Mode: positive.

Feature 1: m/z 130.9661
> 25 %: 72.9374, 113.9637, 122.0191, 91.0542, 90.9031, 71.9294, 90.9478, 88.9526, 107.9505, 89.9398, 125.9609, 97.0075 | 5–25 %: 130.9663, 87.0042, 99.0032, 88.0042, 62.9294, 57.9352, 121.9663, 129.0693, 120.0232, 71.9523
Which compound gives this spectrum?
Likely inorganic or metal-containing ion. (p = 0.80). Observed at 5.3 min.

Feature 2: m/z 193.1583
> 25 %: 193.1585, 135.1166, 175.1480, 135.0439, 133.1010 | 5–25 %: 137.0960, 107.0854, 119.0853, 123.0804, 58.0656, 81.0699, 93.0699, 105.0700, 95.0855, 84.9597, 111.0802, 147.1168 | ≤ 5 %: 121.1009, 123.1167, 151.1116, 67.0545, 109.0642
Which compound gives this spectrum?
Precursor loses H2O to 175.1480, C4H8 to 137.0960. Fragment formulas: 175.1480 C13H19+, 135.1166 C10H15+. Ion C13H21O+, likely [M+H]+ of C13H20O; structure open. (p = 0.78). Observed at 5.2 min.

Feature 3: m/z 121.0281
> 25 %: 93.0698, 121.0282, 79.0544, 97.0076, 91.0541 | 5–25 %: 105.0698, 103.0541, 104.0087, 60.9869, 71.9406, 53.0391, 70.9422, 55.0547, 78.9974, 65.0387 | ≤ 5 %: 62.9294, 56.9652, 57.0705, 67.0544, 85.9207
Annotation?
Best ion formula, uncertain: C7H5O2+. Some main peaks are unassigned, so the spectrum may be mixed. Observed at 5.0 min.

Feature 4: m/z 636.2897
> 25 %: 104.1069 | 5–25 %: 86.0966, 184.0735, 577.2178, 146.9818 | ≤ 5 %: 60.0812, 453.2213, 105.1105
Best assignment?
Best ion formula, uncertain: C30H48NNaO10P+. Class: Glycerophospholipids. Another ion of the same compound would help confirm this. (p = 0.88). Observed at 5.1 min.

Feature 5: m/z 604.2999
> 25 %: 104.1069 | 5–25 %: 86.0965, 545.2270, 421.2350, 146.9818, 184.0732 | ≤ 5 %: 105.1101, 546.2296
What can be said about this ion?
Precursor loses C3H9N to 545.2270. By mass alone: 104.1069 C5H14NO+, 86.0965 C5H12N+. Candidate ion formulas, none certain: C30H48NNaO8P+ 0.25. Observed at 5.1 min.

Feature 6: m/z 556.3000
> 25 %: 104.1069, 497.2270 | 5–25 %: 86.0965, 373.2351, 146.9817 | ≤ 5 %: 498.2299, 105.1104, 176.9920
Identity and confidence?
Precursor loses C3H9N to 497.2270. Peaks explained: 497.2270 C23H39NaO8P+, 146.9817 C2H5NaO4P+, 104.1069 C5H14NO+, 86.0965 C5H12N+. Ion C26H48NNaO8P+, likely [M+Na]+ of C26H48NO8P; structure open. Class: Glycerophospholipids. (p = 0.82). Observed at 5.0 min.
Possible structures for C26H48NO8P [M+Na]+ (probability): CCCCCc1oc(CCCCCCC(=O)OCC(O)COP(=O)([O-])OCC[N+](C)(C)C)c(C)c1C (in silico) 12% | CCCCCc1oc(CCCCCCC(=O)OC(CO)COP(=O)([O-])OCC[N+](C)(C)C)c(C)c1C (in silico) 5% | not listed 83%

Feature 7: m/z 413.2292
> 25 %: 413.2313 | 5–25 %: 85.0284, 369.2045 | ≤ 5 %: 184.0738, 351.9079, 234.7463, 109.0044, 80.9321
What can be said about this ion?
Best ion formula, uncertain: C23H34NaO5+. (p = 0.63). Observed at 5.3 min.
Possible structures for C23H34O5 [M+Na]+ (probability): CC(=O)C1CCC2C3CCC4CC5(CC(=O)C4(C)C3C(O)CC12C)OCCO5 11% | CC(=O)C1(O)CCC2C3CC4OC45CC4(CCC5(C)C3CCC21C)OCCO4 3% | CC12CCC3(CC1C(=O)CC1C2CCC2(C)C1CCC21OCCO1)OCCO3 3% | CC1OC23CCC(C1C=O)C2(C)C(=O)C(O)C1C3CCC2CC(O)CCC21C 3% | not listed 80%

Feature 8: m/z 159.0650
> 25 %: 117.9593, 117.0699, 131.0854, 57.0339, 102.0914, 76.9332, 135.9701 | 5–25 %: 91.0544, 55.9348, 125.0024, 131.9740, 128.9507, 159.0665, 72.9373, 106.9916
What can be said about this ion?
Best ion formula, uncertain: C7H11O4+. This scan alone may not settle the call. Observed at 5.2 min.

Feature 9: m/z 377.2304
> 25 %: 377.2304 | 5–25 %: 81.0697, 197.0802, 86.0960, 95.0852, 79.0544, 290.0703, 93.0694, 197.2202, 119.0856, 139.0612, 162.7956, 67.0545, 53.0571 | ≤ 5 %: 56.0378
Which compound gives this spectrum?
By mass alone: 139.0612 C5H7N4O+, 119.0856 C9H11+, 95.0852 C7H11+, 93.0694 C7H9+, 86.0960 C5H12N+, 81.0697 C6H9+, 79.0544 C6H7+, 67.0545 C5H7+. Observed at 5.3 min.

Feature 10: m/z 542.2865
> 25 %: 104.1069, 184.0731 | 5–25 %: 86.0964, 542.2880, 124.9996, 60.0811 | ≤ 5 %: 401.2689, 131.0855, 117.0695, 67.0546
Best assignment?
Candidate ion formulas, none certain: C27H45NO8P+ 0.53. Assuming C27H45NO8P+: fragment formulas: 184.0731 C5H15NO4P+, 124.9996 C2H6O4P+, 104.1069 C5H14NO+, 86.0964 C5H12N+, 60.0811 C3H10N+. Observed at 5.2 min.

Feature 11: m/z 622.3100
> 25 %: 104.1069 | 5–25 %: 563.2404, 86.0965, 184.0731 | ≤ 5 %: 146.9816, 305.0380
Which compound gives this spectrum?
Fragments: 104.1069 C5H14NO+, 86.0965 C5H12N+. A weak lead: PC 22:5;O, C30H50NO9P, [M+Na]+. (p = 0.63). Observed at 5.1 min.

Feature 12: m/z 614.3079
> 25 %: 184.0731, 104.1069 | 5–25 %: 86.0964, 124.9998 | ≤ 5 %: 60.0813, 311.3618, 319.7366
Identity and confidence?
Main product ions: 184.0731 C5H15NO4P+, 124.9998 C2H6O4P+, 104.1069 C5H14NO+, 86.0964 C5H12N+. Best ion formula, uncertain: C30H49NO10P+. Class: Glycerophospholipids. (p = 0.90). Observed at 5.0 min.

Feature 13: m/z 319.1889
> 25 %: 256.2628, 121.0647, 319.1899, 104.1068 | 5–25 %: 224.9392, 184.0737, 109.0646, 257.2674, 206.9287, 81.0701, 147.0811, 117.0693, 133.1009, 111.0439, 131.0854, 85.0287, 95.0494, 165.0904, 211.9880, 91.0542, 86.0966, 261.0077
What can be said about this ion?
By mass alone: 133.1009 C10H13+, 131.0854 C10H11+, 121.0647 C8H9O+, 117.0693 C9H9+, 111.0439 C6H7O2+, 109.0646 C7H9O+, 104.1068 C5H14NO+, 81.0701 C6H9+. Observed at 5.1 min.

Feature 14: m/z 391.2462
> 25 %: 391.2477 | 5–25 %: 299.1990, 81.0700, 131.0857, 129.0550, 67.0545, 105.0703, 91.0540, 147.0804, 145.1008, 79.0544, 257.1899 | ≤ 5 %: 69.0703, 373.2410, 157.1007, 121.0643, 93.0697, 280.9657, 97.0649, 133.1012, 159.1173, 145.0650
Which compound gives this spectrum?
Main product ions: 131.0857 C10H11+, 129.0550 C6H9O3+, 105.0703 C8H9+, 91.0540 C7H7+, 81.0700 C6H9+, 67.0545 C5H7+. Best ion formula, uncertain: C23H35O5+. (p = 0.71). Observed at 5.1 min.

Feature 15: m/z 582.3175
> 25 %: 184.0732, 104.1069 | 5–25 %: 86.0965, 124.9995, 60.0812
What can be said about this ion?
Main product ions: 184.0732 C5H15NO4P+, 104.1069 C5H14NO+. Best ion formula, uncertain: C30H49NO8P+. Class: Glycerophospholipids. (p = 0.76). Observed at 5.1 min.

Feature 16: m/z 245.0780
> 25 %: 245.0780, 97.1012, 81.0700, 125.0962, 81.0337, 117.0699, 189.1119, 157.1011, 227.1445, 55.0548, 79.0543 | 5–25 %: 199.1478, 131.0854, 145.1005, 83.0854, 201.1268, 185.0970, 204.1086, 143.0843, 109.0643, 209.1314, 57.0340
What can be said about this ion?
Best ion formula, uncertain: C12H14NaO4+. This scan alone may not settle the call. (p = 0.69). Observed at 5.0 min.

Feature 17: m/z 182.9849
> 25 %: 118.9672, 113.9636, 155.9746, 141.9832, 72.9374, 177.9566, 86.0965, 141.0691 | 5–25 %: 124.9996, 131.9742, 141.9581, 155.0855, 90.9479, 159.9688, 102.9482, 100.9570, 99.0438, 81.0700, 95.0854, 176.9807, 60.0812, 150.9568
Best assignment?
Likely inorganic or metal-containing ion. (p = 0.80). Observed at 5.3 min.

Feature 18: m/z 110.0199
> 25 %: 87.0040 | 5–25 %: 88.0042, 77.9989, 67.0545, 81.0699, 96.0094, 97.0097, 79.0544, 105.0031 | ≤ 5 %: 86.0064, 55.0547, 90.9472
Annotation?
Probably not a sample metabolite as such: magnesium adduct ion, MgC2H4N3O+. This scan alone may not settle the call. (p = 0.89). Observed at 5.1 min.

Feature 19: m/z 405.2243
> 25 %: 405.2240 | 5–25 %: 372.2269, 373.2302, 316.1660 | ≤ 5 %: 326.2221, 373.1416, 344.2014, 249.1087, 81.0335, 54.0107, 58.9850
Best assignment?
Best ion formula, uncertain: C21H34NaO6+. This scan alone may not settle the call. Observed at 5.2 min.

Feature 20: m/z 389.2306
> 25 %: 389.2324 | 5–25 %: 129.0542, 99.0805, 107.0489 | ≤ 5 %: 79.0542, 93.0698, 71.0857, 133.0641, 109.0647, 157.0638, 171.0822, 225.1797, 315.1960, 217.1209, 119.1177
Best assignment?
Best ion formula, uncertain: C23H33O5+. This scan alone may not settle the call. (p = 0.78). Observed at 5.2 min.

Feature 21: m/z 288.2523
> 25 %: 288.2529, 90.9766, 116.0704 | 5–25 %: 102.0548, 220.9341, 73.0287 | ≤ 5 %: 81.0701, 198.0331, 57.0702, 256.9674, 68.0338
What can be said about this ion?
Fragment formulas: 116.0704 C5H10NO2+, 102.0548 C4H8NO2+, 81.0701 C6H9+, 73.0287 C3H5O2+. Composition C16H34NO3+; not identified further. (p = 0.99). Observed at 5.2 min.

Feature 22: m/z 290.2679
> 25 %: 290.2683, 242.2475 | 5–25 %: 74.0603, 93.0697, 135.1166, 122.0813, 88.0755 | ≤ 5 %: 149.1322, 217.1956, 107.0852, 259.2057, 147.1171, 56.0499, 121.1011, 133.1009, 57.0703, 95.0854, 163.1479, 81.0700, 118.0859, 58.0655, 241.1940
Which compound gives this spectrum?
Best ion formula, uncertain: C16H36NO3+. This scan alone may not settle the call. (p = 0.82). Observed at 5.1 min.

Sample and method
Organism: Mus musculus
Mass spectrometer: Q Exactive
Preparation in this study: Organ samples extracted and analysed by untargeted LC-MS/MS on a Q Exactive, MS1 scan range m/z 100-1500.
Sample: material: heart; sex: female
Title: ABX 3D Mouse Plates 22-28
